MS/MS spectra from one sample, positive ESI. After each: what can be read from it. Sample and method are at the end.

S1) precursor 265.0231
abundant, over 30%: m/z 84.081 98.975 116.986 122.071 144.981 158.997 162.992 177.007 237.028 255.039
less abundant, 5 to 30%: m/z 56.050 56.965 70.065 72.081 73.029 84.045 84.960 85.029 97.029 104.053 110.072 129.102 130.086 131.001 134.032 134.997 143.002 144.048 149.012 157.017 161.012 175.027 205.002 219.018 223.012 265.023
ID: Likely calcium adduct ion: CaC7H13O8+. Estimated probability 0.63. tR 0.3 min.

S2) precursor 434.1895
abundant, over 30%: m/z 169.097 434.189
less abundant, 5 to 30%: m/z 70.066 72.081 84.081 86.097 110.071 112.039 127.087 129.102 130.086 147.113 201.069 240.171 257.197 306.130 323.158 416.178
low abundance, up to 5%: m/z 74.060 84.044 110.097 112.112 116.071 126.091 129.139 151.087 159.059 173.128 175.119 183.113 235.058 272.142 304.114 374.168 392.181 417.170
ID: Mass differences fit H2O to 416.178, C2H2O to 392.181. Tentative formulas, best first: C25H28N3O2S+ 0.56; C19H29N3NaO7+ 0.19. Top candidate: [M+H]+ of C25H27N3O2S. If C25H28N3O2S+: main product ions: 416.178 C25H26N3OS+, 392.181 C23H26N3OS+, 323.158 C20H23N2S+, 235.058 C16H11S+, 183.113 C9H15N2O2+, 173.128 C8H17N2O2+, 169.097 C8H13N2O2+, 159.059 C6H11N2OS+, 151.087 C8H11N2O+, 147.113 C6H15N2O2+, 130.086 C6H12NO2+, 129.139 C7H17N2+, 129.102 C6H13N2O+, 127.087 C6H11N2O+, 126.091 C7H12NO+, 116.071 C5H10NO2+, 112.112 C7H14N+, 112.039 C5H6NO2+, 110.097 C7H12N+, 110.071 C5H8N3+, 86.097 C5H12N+, 84.081 C5H10N+, 84.044 C4H6NO+, 74.060 C3H8NO+, 72.081 C4H10N+, 70.066 C4H8N+. tR 0.4 min.

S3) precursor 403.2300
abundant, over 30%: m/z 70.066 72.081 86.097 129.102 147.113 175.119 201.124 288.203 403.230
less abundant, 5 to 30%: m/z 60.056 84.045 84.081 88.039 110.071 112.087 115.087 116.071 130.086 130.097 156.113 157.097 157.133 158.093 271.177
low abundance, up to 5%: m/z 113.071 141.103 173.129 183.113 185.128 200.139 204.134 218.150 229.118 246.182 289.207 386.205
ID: Likely formula C16H30N6O6 ([M+H]+, ion C16H31N6O6+). Likely class: Polypeptides. Estimated probability 1.00. tR 0.4 min.
Annotated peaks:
- 403.230: C16H31N6O6+ precursor
- 386.205: C16H28N5O6+ (NH3 lost)
- 288.203: C12H26N5O3+ (C4H5NO3 lost)
- 271.177: C12H23N4O3+ (C4H8N2O3 lost)
- 246.182: C11H24N3O3+ (C5H7N3O3 lost)
- 201.124: C9H17N2O3+
- 200.139: C9H18N3O2+
- 183.113: C9H15N2O2+
- 175.119: C6H15N4O2+
- 158.093: C6H12N3O2+
- 157.133: C8H17N2O+
- 157.097: C7H13N2O2+
- 156.113: C7H14N3O+
- 147.113: C6H15N2O2+
- 130.097: C5H12N3O+
- 130.086: C6H12NO2+
- 129.102: C6H13N2O+
- 116.071: C5H10NO2+
- 115.087: C5H11N2O+
- 113.071: C5H9N2O+
- 112.087: C5H10N3+
- 110.071: C5H8N3+
- 88.039: C3H6NO2+
- 86.097: C5H12N+
- 84.081: C5H10N+
- 84.045: C4H6NO+
- 72.081: C4H10N+
- 70.066: C4H8N+
Chance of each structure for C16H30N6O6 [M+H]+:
- 0.30 aspartylleucylarginine, CC(C)CC(NC(=O)C(N)CC(=O)O)C(=O)NC(CCCN=C(N)N)C(=O)O
- 0.25 Asp-Ile-Arg, CCC(C)C(NC(=O)C(N)CC(=O)O)C(=O)NC(CCCN=C(N)N)C(=O)O
- 0.45 something else

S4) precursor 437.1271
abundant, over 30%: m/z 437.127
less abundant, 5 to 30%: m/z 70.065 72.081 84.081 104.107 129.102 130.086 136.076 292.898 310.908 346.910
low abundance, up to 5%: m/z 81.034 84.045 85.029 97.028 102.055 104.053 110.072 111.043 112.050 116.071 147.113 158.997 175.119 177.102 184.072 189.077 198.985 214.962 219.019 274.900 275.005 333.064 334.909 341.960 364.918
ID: Fragments with one fitting formula: 147.113 C6H15N2O2+, 130.086 C6H12NO2+, 116.071 C5H10NO2+, 112.050 C4H6N3O+, 110.072 C5H8N3+, 104.107 C5H14NO+, 102.055 C4H8NO2+, 97.028 C5H5O2+, 85.029 C4H5O2+, 84.081 C5H10N+, 84.045 C4H6NO+, 81.034 C5H5O+, 72.081 C4H10N+, 70.065 C4H8N+. Often a marker: 104.107 (choline), 84.081 (lysine or pipecolate immonium), 70.065 (proline immonium); isomers are possible. tR 0.3 min.

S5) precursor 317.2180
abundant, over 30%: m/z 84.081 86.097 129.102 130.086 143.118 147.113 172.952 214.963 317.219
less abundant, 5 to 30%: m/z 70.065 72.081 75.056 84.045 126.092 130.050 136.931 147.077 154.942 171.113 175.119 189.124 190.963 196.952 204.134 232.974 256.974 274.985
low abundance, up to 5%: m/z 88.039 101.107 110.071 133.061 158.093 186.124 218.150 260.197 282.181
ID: Tentatively isoleucylglycyllysine, CCC(C)C(N)C(=O)NCC(=O)NC(CCCCN)C(=O)O or a related isomer (C14H28N4O4, [M+H]+). Estimated probability 0.52. tR 0.3 min.
Annotated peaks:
- 317.219: C14H29N4O4+ precursor
- 282.181: C14H24N3O3+ (H2O + NH3 lost)
- 260.197: C12H26N3O3+ (C2H3NO lost)
- 204.134: C8H18N3O3+ (C6H11NO lost)
- 189.124: C8H17N2O3+ (C6H12N2O lost)
- 186.124: C8H16N3O2+ (C6H13NO2 lost)
- 175.119: C6H15N4O2+ (C8H14O2 lost)
- 171.113: C8H15N2O2+ (C6H14N2O2 lost)
- 147.113: C6H15N2O2+ (C8H14N2O2 lost)
- 147.077: C5H11N2O3+ (C9H18N2O lost)
- 143.118: C7H15N2O+ (C7H14N2O3 lost)
- 130.086: C6H12NO2+ (C8H17N3O2 lost)
- 130.050: C5H8NO3+ (C9H21N3O lost)
- 129.102: C6H13N2O+ (C8H16N2O3 lost)
- 126.092: C7H12NO+ (C7H17N3O3 lost)
- 88.039: C3H6NO2+
- 86.097: C5H12N+
- 84.081: C5H10N+
- 84.045: C4H6NO+
- 75.056: C2H7N2O+
- 72.081: C4H10N+
- 70.065: C4H8N+
Chance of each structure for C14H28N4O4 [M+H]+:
- 0.09 leucylglycyllysine, CC(C)CC(N)C(=O)NCC(=O)NC(CCCCN)C(=O)O
- 0.07 isoleucylglycyllysine, CCC(C)C(N)C(=O)NCC(=O)NC(CCCCN)C(=O)O
- 0.04 glycylisoleucyllysine, CCC(C)C(NC(=O)CN)C(=O)NC(CCCCN)C(=O)O
- 0.80 something else

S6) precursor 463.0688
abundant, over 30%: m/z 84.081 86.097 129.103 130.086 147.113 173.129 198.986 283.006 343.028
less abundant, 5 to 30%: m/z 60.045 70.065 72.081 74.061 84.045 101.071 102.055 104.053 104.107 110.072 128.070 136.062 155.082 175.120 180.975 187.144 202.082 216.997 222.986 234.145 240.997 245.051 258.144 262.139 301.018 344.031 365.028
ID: Mass differences fit C6H12O6 to 283.006. Fragments with one fitting formula: 173.129 C8H17N2O2+, 155.082 C7H11N2O2+, 147.113 C6H15N2O2+, 136.062 C5H6N5+, 130.086 C6H12NO2+, 129.103 C6H13N2O+, 110.072 C5H8N3+, 104.107 C5H14NO+, 102.055 C4H8NO2+, 101.071 C4H9N2O+, 86.097 C5H12N+, 84.081 C5H10N+, 84.045 C4H6NO+, 74.061 C3H8NO+, 72.081 C4H10N+, 70.065 C4H8N+, 60.045 C2H6NO+. Often a marker: 104.107 (choline), 86.097 (leucine or isoleucine immonium), 84.081 (lysine or pipecolate immonium); isomers are possible. Tentative formulas, best first: C13H23N2O12S2+ 0.10. tR 0.3 min.

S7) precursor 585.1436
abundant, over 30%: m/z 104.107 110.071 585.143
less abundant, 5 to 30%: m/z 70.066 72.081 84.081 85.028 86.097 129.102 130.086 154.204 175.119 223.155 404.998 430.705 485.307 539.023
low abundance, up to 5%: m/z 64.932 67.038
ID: Fragments with one fitting formula: 130.086 C6H12NO2+, 129.102 C6H13N2O+, 110.071 C5H8N3+, 104.107 C5H14NO+, 86.097 C5H12N+, 85.028 C4H5O2+, 84.081 C5H10N+, 72.081 C4H10N+, 70.066 C4H8N+. Often a marker: 110.071 (histidine immonium), 104.107 (choline); isomers are possible. tR 0.3 min.

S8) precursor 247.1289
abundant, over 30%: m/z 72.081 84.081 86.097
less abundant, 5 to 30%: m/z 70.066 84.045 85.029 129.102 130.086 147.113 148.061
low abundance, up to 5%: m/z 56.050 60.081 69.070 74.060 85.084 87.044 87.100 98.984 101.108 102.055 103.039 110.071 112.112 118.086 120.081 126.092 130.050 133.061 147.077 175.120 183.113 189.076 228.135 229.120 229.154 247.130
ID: Likely formula C10H18N2O5 ([M+H]+, ion C10H19N2O5+). Likely class: Carboxylic acids and derivatives. Estimated probability 0.94. tR 0.4 min.
Annotated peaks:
- 247.130: C10H19N2O5+ precursor
- 183.113: C9H15N2O2+ (CH2O2 + H2O lost)
- 148.061: C5H10NO4+ (C5H9NO lost)
- 147.113: C6H15N2O2+ (C4H4O3 lost)
- 130.086: C6H12NO2+ (C4H7NO3 lost)
- 129.102: C6H13N2O+ (C4H6O4 lost)
- 86.097: C5H12N+ (C5H7NO5 lost)
- 85.029: C4H5O2+ (C6H14N2O3 lost)
- 84.081: C5H10N+ (C5H9NO5 lost)
- 84.045: C4H6NO+ (C6H13NO4 lost)
- 72.081: C4H10N+ (C6H9NO5 lost)
- 70.066: C4H8N+ (C6H11NO5 lost)
Chance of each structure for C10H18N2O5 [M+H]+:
- 0.13 Ile-Asp, CCC(C)C(N)C(=O)NC(CC(=O)O)C(=O)O
- 0.11 Leu-Asp, CC(C)CC(N)C(=O)NC(CC(=O)O)C(=O)O
- 0.07 Asp-Ile, CCC(C)C(NC(=O)C(N)CC(=O)O)C(=O)O
- 0.69 something else

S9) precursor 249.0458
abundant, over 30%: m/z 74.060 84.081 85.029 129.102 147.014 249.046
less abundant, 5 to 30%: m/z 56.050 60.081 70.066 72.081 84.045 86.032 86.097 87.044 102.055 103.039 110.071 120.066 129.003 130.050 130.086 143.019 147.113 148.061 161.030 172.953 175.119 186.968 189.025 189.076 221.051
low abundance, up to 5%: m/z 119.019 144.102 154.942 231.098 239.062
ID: Mass differences fit C2H4O2 to 189.025. Fragments with one fitting formula: 56.050 C3H6N+. Tentative formulas, best first: C9H14ClN2O2S+ 0.12. tR 0.3 min.

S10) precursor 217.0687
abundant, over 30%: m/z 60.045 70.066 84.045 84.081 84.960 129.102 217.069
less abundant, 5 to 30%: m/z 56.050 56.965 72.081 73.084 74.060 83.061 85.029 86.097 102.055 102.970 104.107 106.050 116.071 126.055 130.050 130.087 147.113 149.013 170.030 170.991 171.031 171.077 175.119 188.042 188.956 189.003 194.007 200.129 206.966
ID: Fragments with one fitting formula: 171.077 C7H11N2O3+, 126.055 C6H8NO2+, 106.050 C3H8NO3+, 84.045 C4H6NO+, 83.061 C4H7N2+, 74.060 C3H8NO+, 70.066 C4H8N+, 60.045 C2H6NO+, 56.050 C3H6N+. Often a marker: 84.045 (glutamate or glutamine fragment), 70.066 (proline immonium); isomers are possible. tR 0.3 min.

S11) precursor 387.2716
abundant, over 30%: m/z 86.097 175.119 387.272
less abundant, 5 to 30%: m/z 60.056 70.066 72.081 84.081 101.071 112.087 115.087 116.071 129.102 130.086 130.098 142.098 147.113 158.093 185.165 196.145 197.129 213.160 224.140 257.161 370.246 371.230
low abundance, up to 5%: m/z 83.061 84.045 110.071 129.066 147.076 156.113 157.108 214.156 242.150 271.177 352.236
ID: Tentatively isoleucylvalylarginine, CCC(C)C(N)C(=O)NC(C(=O)NC(CCCN=C(N)N)C(=O)O)C(C)C or a related isomer (C17H34N6O4, [M+H]+). Likely class: Polypeptides. Estimated probability 0.52. tR 0.4 min.
Annotated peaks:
- 387.272: C17H35N6O4+ precursor
- 370.246: C17H32N5O4+ (NH3 lost)
- 352.236: C17H30N5O3+ (H2O + NH3 lost)
- 271.177: C12H23N4O3+ (C5H12N2O lost)
- 257.161: C11H21N4O3+ (C6H14N2O lost)
- 242.150: C11H20N3O3+ (C6H15N3O lost)
- 224.140: C11H18N3O2+ (C6H17N3O2 lost)
- 214.156: C10H20N3O2+ (C7H15N3O2 lost)
- 213.160: C11H21N2O2+ (C6H14N4O2 lost)
- 197.129: C10H17N2O2+ (C7H18N4O2 lost)
- 196.145: C10H18N3O+ (C7H17N3O3 lost)
- 185.165: C10H21N2O+
- 175.119: C6H15N4O2+
- 158.093: C6H12N3O2+
- 157.108: C6H13N4O+
- 147.113: C6H15N2O2+
- 147.076: C5H11N2O3+
- 142.098: C6H12N3O+
- 130.098: C5H12N3O+
- 130.086: C6H12NO2+
- 129.102: C6H13N2O+
- 129.066: C5H9N2O2+
- 116.071: C5H10NO2+
- 115.087: C5H11N2O+
- 112.087: C5H10N3+
- 110.071: C5H8N3+
- 101.071: C4H9N2O+
- 86.097: C5H12N+
- 84.081: C5H10N+
- 84.045: C4H6NO+
- 72.081: C4H10N+
- 70.066: C4H8N+
Chance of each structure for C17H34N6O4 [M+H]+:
- 0.19 isoleucylvalylarginine, CCC(C)C(N)C(=O)NC(C(=O)NC(CCCN=C(N)N)C(=O)O)C(C)C
- 0.08 leucylvalylarginine, CC(C)CC(N)C(=O)NC(C(=O)NC(CCCNC(=N)N)C(=O)O)C(C)C
- 0.05 valylleucylarginine, CC(C)CC(NC(=O)C(N)C(C)C)C(=O)NC(CCCN=C(N)N)C(=O)O
- 0.05 VIR, CCC(C)C(NC(=O)C(N)C(C)C)C(=O)NC(CCCN=C(N)N)C(=O)O
- 0.63 something else

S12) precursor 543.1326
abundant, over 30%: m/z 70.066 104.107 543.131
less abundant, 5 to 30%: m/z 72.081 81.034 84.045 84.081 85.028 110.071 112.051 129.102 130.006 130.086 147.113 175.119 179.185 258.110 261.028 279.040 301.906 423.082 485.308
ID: Fragments with one fitting formula: 147.113 C6H15N2O2+, 130.086 C6H12NO2+, 129.102 C6H13N2O+, 112.051 C4H6N3O+, 110.071 C5H8N3+, 104.107 C5H14NO+, 85.028 C4H5O2+, 84.081 C5H10N+, 84.045 C4H6NO+, 81.034 C5H5O+, 72.081 C4H10N+, 70.066 C4H8N+. Often a marker: 104.107 (choline), 84.081 (lysine or pipecolate immonium), 70.066 (proline immonium); isomers are possible. Tentative formulas, best first: C17H28N4O14P+ 0.13. tR 0.3 min.

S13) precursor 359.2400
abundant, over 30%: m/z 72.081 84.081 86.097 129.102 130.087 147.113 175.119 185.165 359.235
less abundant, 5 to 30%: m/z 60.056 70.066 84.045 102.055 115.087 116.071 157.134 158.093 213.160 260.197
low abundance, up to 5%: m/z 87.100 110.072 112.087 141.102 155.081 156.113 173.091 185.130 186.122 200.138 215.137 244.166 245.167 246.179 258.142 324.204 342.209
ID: Tentatively alanylleucylarginine, CC(C)CC(NC(=O)C(C)N)C(=O)NC(CCCN=C(N)N)C(=O)O or a related isomer (C15H30N6O4, [M+H]+). Estimated probability 0.51. tR 0.4 min.
Annotated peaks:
- 260.197: C12H26N3O3+ (C3H5N3O lost)
- 213.160: C11H21N2O2+ (C4H10N4O2 lost)
- 185.165: C10H21N2O+ (C5H10N4O3 lost)
- 185.130: C9H17N2O2+ (C6H14N4O2 lost)
- 175.119: C6H15N4O2+ (C9H16N2O2 lost)
- 158.093: C6H12N3O2+
- 157.134: C8H17N2O+
- 156.113: C7H14N3O+
- 147.113: C6H15N2O2+
- 130.087: C6H12NO2+
- 129.102: C6H13N2O+
- 116.071: C5H10NO2+
- 115.087: C5H11N2O+
- 110.072: C5H8N3+
- 102.055: C4H8NO2+
- 86.097: C5H12N+
- 84.081: C5H10N+
- 84.045: C4H6NO+
- 72.081: C4H10N+
- 70.066: C4H8N+
Chance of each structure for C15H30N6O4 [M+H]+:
- 0.06 leucylalanylarginine, CC(C)CC(N)C(=O)NC(C)C(=O)NC(CCCN=C(N)N)C(=O)O
- 0.05 alanylleucylarginine, CC(C)CC(NC(=O)C(C)N)C(=O)NC(CCCN=C(N)N)C(=O)O
- 0.89 something else

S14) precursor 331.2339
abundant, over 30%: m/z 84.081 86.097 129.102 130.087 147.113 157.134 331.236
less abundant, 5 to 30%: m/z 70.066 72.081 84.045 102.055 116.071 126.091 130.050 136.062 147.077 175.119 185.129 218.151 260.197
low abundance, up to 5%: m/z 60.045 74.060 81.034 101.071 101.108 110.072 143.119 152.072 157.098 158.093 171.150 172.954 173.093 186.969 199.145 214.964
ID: Tentatively alanylisoleucyllysine, CCC(C)C(NC(=O)C(C)N)C(=O)NC(CCCCN)C(=O)O or a related isomer (C15H30N4O4, [M+H]+). Likely class: Polypeptides. Estimated probability 0.52. tR 0.4 min.
Annotated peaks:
- 331.236: C15H31N4O4+ precursor
- 260.197: C12H26N3O3+ (C3H5NO lost)
- 218.151: C9H20N3O3+ (C6H11NO lost)
- 185.129: C9H17N2O2+ (C6H14N2O2 lost)
- 175.119: C6H15N4O2+ (C9H16O2 lost)
- 171.150: C9H19N2O+ (C6H12N2O3 lost)
- 158.093: C6H12N3O2+ (C9H19NO2 lost)
- 157.134: C8H17N2O+ (C7H14N2O3 lost)
- 157.098: C7H13N2O2+ (C8H18N2O2 lost)
- 147.113: C6H15N2O2+ (C9H16N2O2 lost)
- 147.077: C5H11N2O3+ (C10H20N2O lost)
- 143.119: C7H15N2O+ (C8H16N2O3 lost)
- 130.087: C6H12NO2+
- 130.050: C5H8NO3+
- 129.102: C6H13N2O+
- 126.091: C7H12NO+
- 116.071: C5H10NO2+
- 102.055: C4H8NO2+
- 101.071: C4H9N2O+
- 86.097: C5H12N+
- 84.081: C5H10N+
- 84.045: C4H6NO+
- 72.081: C4H10N+
- 70.066: C4H8N+
- 60.045: C2H6NO+
Chance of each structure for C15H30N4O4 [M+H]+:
- 0.08 alanylisoleucyllysine, CCC(C)C(NC(=O)C(C)N)C(=O)NC(CCCCN)C(=O)O
- 0.06 alanylleucyllysine, CC(C)CC(NC(=O)C(C)N)C(=O)NC(CCCCN)C(=O)O
- 0.86 something else

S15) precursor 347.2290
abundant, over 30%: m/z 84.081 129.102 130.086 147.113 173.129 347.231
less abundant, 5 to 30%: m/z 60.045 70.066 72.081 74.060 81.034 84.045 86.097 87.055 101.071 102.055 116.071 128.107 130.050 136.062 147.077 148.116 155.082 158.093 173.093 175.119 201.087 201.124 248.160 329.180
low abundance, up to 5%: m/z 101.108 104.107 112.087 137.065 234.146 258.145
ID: Tentatively serylisoleucyllysine, CCC(C)C(NC(=O)C(N)CO)C(=O)NC(CCCCN)C(=O)O or a related isomer (C15H30N4O5, [M+H]+). Likely class: Polypeptides. Estimated probability 0.52. tR 0.3 min.
Annotated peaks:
- 347.231: C15H31N4O5+ precursor
- 258.145: C11H20N3O4+ (C4H11NO lost)
- 248.160: C10H22N3O4+ (C5H9NO lost)
- 234.146: C9H20N3O4+ (C6H11NO lost)
- 201.124: C9H17N2O3+ (C6H14N2O2 lost)
- 201.087: C8H13N2O4+ (C7H18N2O lost)
- 175.119: C6H15N4O2+ (C9H16O3 lost)
- 173.129: C8H17N2O2+ (C7H14N2O3 lost)
- 173.093: C7H13N2O3+ (C8H18N2O2 lost)
- 158.093: C6H12N3O2+ (C9H19NO3 lost)
- 155.082: C7H11N2O2+ (C8H20N2O3 lost)
- 147.113: C6H15N2O2+
- 147.077: C5H11N2O3+
- 130.086: C6H12NO2+
- 130.050: C5H8NO3+
- 129.102: C6H13N2O+
- 128.107: C7H14NO+
- 116.071: C5H10NO2+
- 112.087: C5H10N3+
- 102.055: C4H8NO2+
- 101.108: C5H13N2+
- 101.071: C4H9N2O+
- 87.055: C3H7N2O+
- 86.097: C5H12N+
- 84.081: C5H10N+
- 84.045: C4H6NO+
- 81.034: C5H5O+
- 74.060: C3H8NO+
- 72.081: C4H10N+
- 70.066: C4H8N+
- 60.045: C2H6NO+
Chance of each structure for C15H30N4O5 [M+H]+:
- 0.13 isoleucylseryllysine, CCC(C)C(N)C(=O)NC(CO)C(=O)NC(CCCCN)C(=O)O
- 0.09 Leu-Ser-Lys, CC(C)CC(N)C(=O)NC(CO)C(=O)NC(CCCCN)C(=O)O
- 0.06 serylisoleucyllysine, CCC(C)C(NC(=O)C(N)CO)C(=O)NC(CCCCN)C(=O)O
- 0.05 serylleucyllysine, CC(C)CC(NC(=O)C(N)CO)C(=O)NC(CCCCN)C(=O)O
- 0.67 something else

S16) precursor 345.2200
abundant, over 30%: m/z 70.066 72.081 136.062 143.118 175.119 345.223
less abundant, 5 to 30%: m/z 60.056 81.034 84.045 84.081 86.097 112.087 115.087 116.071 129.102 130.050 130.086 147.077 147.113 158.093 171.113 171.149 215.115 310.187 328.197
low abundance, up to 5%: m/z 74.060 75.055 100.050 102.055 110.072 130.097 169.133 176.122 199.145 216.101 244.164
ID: Fragments with one fitting formula: 171.149 C9H19N2O+, 147.113 C6H15N2O2+, 147.077 C5H11N2O3+, 143.118 C7H15N2O+, 136.062 C5H6N5+, 130.050 C5H8NO3+, 129.102 C6H13N2O+, 116.071 C5H10NO2+, 115.087 C5H11N2O+, 112.087 C5H10N3+, 86.097 C5H12N+, 84.081 C5H10N+, 84.045 C4H6NO+, 81.034 C5H5O+, 72.081 C4H10N+, 70.066 C4H8N+. Often a marker: 136.062 (protonated adenine), 86.097 (leucine or isoleucine immonium), 84.081 (lysine or pipecolate immonium); isomers are possible. tR 0.3 min.

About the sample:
Organism or sample type: Mus musculus
MS platform: Q Exactive
Preparation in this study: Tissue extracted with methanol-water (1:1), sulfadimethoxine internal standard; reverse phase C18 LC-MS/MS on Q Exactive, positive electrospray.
Extract: methanol-water (1:1)
Method: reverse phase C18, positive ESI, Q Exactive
Material: colon
Study: ABX 3D Mouse Plates 1-16
